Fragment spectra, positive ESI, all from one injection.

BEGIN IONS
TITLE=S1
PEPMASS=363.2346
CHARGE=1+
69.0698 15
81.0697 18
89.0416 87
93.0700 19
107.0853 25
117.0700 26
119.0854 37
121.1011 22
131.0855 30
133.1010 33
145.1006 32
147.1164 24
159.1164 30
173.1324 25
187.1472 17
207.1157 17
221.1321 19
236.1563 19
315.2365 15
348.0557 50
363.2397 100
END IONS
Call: Low-mass fragments fit 173.1324 C13H17+, 159.1164 C12H15+, 147.1164 C11H15+, 145.1006 C11H13+, 133.1010 C10H13+, 131.0855 C10H11+, 121.1011 C9H13+, 119.0854 C9H11+, 117.0700 C9H9+, 107.0853 C8H11+, 93.0700 C7H9+, 81.0697 C6H9+, 69.0698 C5H9+. No confident formula. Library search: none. Retention time: 1269 s.

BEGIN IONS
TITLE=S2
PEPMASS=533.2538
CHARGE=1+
433.2385 4 C29H29N4+ (loss of C4H4O3)
460.2249 13
461.2314 19 C30H29N4O+ (loss of C3H4O2)
462.2360 6
471.2541 3
476.2605 3
477.2697 4
487.2529 3
489.2704 2
500.2204 7
501.2237 3
505.2614 9
506.2643 3
515.2438 100 C33H31N4O2+ (loss of H2O)
516.2469 38
517.2501 6
518.2304 4
533.2542 64 precursor
END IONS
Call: Tentative composition C33H33N4O3+. Retention time: 1278 s.

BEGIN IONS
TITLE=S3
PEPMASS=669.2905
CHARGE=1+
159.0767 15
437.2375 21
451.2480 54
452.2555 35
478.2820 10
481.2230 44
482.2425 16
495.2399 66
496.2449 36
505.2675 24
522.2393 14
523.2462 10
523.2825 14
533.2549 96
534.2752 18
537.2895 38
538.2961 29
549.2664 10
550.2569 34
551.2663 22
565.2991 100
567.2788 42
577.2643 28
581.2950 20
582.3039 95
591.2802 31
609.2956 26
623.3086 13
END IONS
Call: Low-mass fragments fit 159.0767 C6H11N2O3+. No confident formula. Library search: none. Retention time: 1272 s.

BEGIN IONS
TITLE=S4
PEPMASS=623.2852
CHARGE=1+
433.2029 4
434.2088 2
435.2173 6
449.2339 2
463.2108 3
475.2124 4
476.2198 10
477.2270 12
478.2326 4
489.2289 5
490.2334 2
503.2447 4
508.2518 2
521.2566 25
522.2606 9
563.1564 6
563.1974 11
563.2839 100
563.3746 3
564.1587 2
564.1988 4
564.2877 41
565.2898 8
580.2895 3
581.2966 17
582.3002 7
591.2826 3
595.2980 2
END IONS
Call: Tentative composition C36H39N4O6+. A better scan would help confirm this. Retention time: 1264 s.

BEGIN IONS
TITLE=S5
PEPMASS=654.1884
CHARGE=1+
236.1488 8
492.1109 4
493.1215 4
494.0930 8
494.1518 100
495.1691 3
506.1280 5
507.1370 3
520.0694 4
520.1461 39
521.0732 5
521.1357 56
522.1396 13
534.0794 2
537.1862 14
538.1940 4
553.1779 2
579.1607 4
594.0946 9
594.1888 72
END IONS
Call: Candidate ion formulas, none certain: C33H31F3N3O6S+ (score 0.24, explains 96%). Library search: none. Retention time: 1280 s.

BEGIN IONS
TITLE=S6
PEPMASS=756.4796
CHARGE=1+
86.0962 11 C5H12N+
95.0478 5
109.9153 5
124.9992 11 C2H6O4P+
125.8695 4
165.0646 7
184.0730 51 C5H15NO4P+
221.1531 64 C14H21O2+
305.2110 100 C19H29O3+
323.2205 55 C19H31O4+
379.2509 15 C25H33NO2+•
407.4952 5
459.2133 5 C22H36O8P+
558.1998 6
568.3709 5
615.4633 25 C38H63O6+ (loss of C2H8NO4P)
633.4910 8
635.0424 5
721.1542 5
721.6360 5
749.6498 5
END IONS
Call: Tentative composition C40H71NO10P+. Retention time: 1269 s.

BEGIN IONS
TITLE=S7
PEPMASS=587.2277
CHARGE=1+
455.2226 22
456.2294 15 C31H28N4+•
481.2027 17 C32H25N4O+ (loss of C3H6O4)
482.2085 34
483.1595 5
483.2172 82
484.2232 49
485.2324 10 C32H29N4O+ (loss of C3H2O4)
487.2117 15 C31H27N4O2+ (loss of C4H4O3)
488.2151 4
496.1889 12
497.2064 4
499.2125 12 C32H27N4O2+ (loss of C3H4O3)
500.2187 20
501.2253 8
511.1179 4
511.1514 9
511.2123 100 C33H27N4O2+ (loss of C2H4O3)
512.2171 38
513.2084 5
513.2536 5
514.2484 5
527.1446 5
527.2068 52 C33H27N4O3+ (loss of C2H4O2)
528.2264 24 C34H30N3O3+ (loss of CHNO2)
543.1732 4
543.2552 39
544.2427 15
END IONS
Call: Tentative composition C35H31N4O5+. A better scan would help confirm this. Retention time: 1282 s.
Structure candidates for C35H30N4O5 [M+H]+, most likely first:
- 0.27 C=CC1=C(C)c2cc3[nH]c(c(C=CC(=O)O)c3C)c3c4nc(cc5[nH]c(cc1n2)c(C)c5C=C)C(C)=C4C(=O)C3C(=O)OC
- 0.73 none of these

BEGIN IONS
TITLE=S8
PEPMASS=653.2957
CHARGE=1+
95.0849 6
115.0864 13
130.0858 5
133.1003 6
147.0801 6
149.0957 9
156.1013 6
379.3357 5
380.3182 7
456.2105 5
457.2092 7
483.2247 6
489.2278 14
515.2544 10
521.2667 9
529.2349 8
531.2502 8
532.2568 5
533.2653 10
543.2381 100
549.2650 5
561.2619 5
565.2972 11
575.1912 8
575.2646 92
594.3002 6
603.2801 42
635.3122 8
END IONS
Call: Low-mass fragments fit 156.1013 C8H14NO2+, 149.0957 C10H13O+, 115.0864 C5H11N2O+, 95.0849 C7H11+. No confident formula. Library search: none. Retention time: 1265 s.

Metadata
Source given for the study: environmental samples
Acquired on: Q Exactive
Preparation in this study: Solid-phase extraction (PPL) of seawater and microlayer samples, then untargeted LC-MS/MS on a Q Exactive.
This injection: extract: solid-phase extraction (PPL); setting: seaspray mesocosm; material: total organic matter
Dataset: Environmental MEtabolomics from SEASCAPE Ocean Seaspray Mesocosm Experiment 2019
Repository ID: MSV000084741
